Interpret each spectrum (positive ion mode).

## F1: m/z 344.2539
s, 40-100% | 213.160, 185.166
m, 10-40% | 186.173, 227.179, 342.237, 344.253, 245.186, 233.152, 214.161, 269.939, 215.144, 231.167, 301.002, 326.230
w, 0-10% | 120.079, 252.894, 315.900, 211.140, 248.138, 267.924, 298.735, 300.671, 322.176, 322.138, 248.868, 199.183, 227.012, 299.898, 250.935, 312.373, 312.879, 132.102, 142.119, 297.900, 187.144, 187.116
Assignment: C17H34N3O4+; most likely C17H33N3O4 as [M+H]+. No structure assigned. This scan alone may not settle the call. Elutes at 210 s.
Peak assignments: 120.079 = C8H10N+; 132.102 = C6H14NO2+; 185.166 = C10H21N2O+; 187.144 = C9H19N2O2+; 199.183 = C11H23N2O+; 213.160 = C11H21N2O2+; 215.144 = C15H19O+; 245.186 = C12H25N2O3+ (C5H9NO lost); 344.253 = precursor
Ranked candidates for C17H33N3O4 [M+H]+: Val-Ile-Ile, CCC(C)C(NC(=O)C(NC(=O)C(N)C(C)C)C(C)CC)C(=O)O, p=0.27; Val-Ile-Leu, CCC(C)C(NC(=O)C(N)C(C)C)C(=O)NC(CC(C)C)C(=O)O, p=0.05; Val-Leu-Ile, CCC(C)C(NC(=O)C(CC(C)C)NC(=O)C(N)C(C)C)C(=O)O, p=0.04; Ile-Val-Ile, CCC(C)C(N)C(=O)NC(C(=O)NC(C(=O)O)C(C)CC)C(C)C, p=0.03; Ile-Val-Leu, CCC(C)C(N)C(=O)NC(C(=O)NC(CC(C)C)C(=O)O)C(C)C, p=0.03; not listed, p=0.58

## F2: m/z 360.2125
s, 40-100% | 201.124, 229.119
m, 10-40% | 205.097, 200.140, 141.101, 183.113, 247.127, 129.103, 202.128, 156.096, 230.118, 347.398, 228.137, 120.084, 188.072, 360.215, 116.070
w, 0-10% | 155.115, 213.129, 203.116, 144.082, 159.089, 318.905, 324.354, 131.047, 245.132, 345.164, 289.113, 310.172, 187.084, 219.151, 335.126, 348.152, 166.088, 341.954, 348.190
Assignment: Tentative composition C16H30N3O6+. The call may need more than this one scan. Elutes at 207 s.
Peak assignments: 116.070 = C5H10NO2+; 129.103 = C6H13N2O+; 141.101 = C7H13N2O+; 144.082 = C10H10N+; 166.088 = C9H12NO2+; 183.113 = C9H15N2O2+; 188.072 = C11H10NO2+; 200.140 = C9H18N3O2+; 201.124 = C9H17N2O3+; 213.129 = C15H17O+; 219.151 = C13H19N2O+; 228.137 = C15H18NO+; 229.119 = C10H17N2O4+; 230.118 = C14H16NO2+; 247.127 = C10H19N2O5+; 360.215 = precursor
Ranked candidates for C16H29N3O6 [M+H]+: Asp-Ile-Ile, CCC(C)C(NC(=O)C(NC(=O)C(N)CC(=O)O)C(C)CC)C(=O)O, p=0.06; Asp-Leu-Ile, CCC(C)C(NC(=O)C(CC(C)C)NC(=O)C(N)CC(=O)O)C(=O)O, p=0.04; Asp-Leu-Leu, CC(C)CC(NC(=O)C(CC(C)C)NC(=O)C(N)CC(=O)O)C(=O)O, p=0.04; Asp-Ile-Leu, CCC(C)C(NC(=O)C(N)CC(=O)O)C(=O)NC(CC(C)C)C(=O)O, p=0.04; not listed, p=0.82

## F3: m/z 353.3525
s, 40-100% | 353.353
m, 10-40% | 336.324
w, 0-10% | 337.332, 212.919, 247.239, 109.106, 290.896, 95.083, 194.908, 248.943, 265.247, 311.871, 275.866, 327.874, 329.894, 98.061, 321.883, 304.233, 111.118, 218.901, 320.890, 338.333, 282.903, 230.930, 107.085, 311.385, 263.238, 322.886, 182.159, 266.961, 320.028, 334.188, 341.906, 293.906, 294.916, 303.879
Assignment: A weak lead: FA 18:1 amide of putrescine, C22H44N2O, [M+H]+. Elutes at 422 s.

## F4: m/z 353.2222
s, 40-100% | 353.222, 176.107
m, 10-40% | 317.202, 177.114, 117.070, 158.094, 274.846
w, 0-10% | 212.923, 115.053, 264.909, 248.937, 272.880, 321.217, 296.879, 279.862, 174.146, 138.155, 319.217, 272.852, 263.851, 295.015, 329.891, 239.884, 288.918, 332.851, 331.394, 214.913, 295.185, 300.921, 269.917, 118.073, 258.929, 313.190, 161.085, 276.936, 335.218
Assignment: Tentative composition C22H29N2O2+. Elutes at 302 s.
Peak assignments: 115.053 = C9H7+; 117.070 = C9H9+; 176.107 = C11H14NO+; 313.190 = C19H25N2O2+ (C3H4 lost); 317.202 = C22H25N2+ (2 H2O lost); 353.222 = precursor

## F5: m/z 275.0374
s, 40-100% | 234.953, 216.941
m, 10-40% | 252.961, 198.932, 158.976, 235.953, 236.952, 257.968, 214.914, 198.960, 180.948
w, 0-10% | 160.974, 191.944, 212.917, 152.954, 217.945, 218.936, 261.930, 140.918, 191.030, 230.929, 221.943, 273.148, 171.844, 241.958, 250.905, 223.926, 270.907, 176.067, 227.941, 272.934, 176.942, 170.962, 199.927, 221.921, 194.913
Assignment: Likely inorganic or metal-containing ion. Elutes at 280 s.

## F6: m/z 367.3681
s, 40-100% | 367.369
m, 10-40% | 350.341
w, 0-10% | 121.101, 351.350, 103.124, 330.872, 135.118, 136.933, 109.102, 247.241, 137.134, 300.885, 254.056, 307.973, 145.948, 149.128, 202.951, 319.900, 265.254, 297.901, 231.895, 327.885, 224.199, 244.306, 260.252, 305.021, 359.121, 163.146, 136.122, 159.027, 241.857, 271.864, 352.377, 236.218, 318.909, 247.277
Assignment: C23H47N2O+; most likely C23H46N2O as [M+H]+. No structure assigned. Elutes at 436 s.

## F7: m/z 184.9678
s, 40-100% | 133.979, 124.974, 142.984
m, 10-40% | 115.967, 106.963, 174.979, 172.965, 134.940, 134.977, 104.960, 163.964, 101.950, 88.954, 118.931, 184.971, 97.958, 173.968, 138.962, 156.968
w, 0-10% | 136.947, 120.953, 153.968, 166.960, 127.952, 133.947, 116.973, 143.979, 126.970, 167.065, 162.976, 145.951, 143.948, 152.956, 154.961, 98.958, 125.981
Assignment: Likely inorganic or metal-containing ion. Elutes at 340 s.

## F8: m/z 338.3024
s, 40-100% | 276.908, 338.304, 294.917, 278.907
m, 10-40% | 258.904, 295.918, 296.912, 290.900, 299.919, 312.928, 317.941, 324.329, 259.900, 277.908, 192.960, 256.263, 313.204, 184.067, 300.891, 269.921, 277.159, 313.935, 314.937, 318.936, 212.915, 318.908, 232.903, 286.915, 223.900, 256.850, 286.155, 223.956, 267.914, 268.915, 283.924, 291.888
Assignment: Tentative composition C19H41NNaO2+. This ion alone may not settle the call. Some main peaks are unassigned, so the spectrum may be mixed. Elutes at 402 s.

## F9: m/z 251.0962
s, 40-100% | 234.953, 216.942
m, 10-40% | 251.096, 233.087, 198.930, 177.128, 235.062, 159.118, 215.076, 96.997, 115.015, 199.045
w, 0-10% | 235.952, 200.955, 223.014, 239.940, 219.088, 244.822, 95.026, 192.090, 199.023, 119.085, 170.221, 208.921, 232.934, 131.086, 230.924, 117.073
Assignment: Mass differences fit H2O to 233.087, 2 H2O to 215.076. Elutes at 229 s.

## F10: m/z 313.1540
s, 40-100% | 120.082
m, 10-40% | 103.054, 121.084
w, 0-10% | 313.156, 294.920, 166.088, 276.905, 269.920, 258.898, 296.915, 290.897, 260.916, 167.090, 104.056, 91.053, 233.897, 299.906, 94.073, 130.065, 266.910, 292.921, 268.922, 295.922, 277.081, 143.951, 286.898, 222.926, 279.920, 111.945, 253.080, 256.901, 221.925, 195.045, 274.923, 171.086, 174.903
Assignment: Likely Phe-Phe, NC(Cc1ccccc1)C(=O)NC(Cc1ccccc1)C(=O)O or a close isomer (C18H20N2O3, [M+H]+). Likely class: Carboxylic acids and derivatives. Elutes at 214 s.
Peak assignments: 103.054 = C8H7+; 120.082 = C8H10N+; 166.088 = C9H12NO2+; 313.156 = precursor
Ranked candidates for C18H20N2O3 [M+H]+: Phe-Phe, NC(Cc1ccccc1)C(=O)NC(Cc1ccccc1)C(=O)O, p=0.85; not listed, p=0.15

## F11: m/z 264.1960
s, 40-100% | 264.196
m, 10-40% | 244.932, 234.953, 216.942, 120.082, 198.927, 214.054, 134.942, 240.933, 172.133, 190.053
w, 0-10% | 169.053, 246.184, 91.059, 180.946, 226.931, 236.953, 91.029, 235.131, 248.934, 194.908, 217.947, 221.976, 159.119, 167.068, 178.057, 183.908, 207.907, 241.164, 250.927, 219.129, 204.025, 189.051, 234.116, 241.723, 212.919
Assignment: Tentative composition C16H26NO2+. Some main peaks are unassigned, so the spectrum may be mixed. Elutes at 210 s.

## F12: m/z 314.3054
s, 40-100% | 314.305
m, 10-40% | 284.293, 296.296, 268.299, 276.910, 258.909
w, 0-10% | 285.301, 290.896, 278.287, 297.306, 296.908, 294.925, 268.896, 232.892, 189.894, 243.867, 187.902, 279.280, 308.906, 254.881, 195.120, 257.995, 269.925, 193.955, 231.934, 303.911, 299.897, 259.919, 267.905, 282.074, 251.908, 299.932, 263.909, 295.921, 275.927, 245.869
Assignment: Tentative composition C19H40NO2+. Elutes at 429 s.

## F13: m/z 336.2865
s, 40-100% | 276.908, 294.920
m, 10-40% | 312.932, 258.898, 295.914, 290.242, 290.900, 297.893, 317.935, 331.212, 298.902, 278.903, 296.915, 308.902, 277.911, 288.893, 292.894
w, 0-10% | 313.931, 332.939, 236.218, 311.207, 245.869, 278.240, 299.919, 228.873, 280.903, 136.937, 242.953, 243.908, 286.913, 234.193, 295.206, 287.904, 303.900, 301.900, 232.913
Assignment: Tentative composition C19H39NNaO2+. This ion alone may not settle the call. Some main peaks are unassigned, so the spectrum may be mixed. Elutes at 431 s.

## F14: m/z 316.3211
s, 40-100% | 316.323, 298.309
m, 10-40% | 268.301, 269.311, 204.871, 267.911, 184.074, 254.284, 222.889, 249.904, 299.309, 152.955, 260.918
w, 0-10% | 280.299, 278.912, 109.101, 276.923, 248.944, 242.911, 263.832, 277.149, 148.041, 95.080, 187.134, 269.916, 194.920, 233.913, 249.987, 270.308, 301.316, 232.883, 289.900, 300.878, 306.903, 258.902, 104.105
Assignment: Tentative composition C19H42NO2+. Elutes at 400 s.

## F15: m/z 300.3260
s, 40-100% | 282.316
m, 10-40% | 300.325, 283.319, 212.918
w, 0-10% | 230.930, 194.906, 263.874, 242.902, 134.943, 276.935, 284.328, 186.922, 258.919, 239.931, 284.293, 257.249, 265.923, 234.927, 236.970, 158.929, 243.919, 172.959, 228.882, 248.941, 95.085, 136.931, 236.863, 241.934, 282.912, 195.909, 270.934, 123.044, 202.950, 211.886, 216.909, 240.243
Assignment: Tentative composition C19H42NO+. Elutes at 445 s.
Peak assignments: 282.316 = C19H40N+ (H2O lost); 284.293 = C18H38NO+ (CH4 lost); 300.325 = precursor

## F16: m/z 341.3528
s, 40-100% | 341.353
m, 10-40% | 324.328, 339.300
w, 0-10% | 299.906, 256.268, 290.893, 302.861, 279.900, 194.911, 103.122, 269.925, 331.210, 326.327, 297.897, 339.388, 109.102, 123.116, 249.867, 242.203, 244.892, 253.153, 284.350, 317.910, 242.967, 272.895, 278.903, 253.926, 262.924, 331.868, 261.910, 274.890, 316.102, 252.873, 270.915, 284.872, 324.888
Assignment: Mass differences fit NH3 to 324.328. Elutes at 403 s.

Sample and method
Acquired on: maXis
Method: C18 reversed-phase UPLC, maXis Q-TOF, positive ESI
Clinical group: chronic periodontitis
Time: day 14 (visit 2)
Title: Periodontitis
Tags: periodontitis
